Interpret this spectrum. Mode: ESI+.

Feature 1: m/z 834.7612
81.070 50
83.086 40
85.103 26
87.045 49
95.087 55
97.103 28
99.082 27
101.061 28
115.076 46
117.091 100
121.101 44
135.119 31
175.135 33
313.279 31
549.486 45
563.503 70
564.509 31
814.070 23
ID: By mass alone: 121.101 C9H13+, 117.091 C6H13O2+, 115.076 C6H11O2+, 87.045 C4H7O2+, 83.086 C6H11+, 81.070 C6H9+. Formula: undetermined. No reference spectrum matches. Observed at 434 s.

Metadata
Source given for the study: environmental samples
Instrument: Q Exactive
Study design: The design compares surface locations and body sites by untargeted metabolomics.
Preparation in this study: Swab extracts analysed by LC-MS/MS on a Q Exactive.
Area: driver
Material: car surface swab
Study: MS Human habitat Group 3
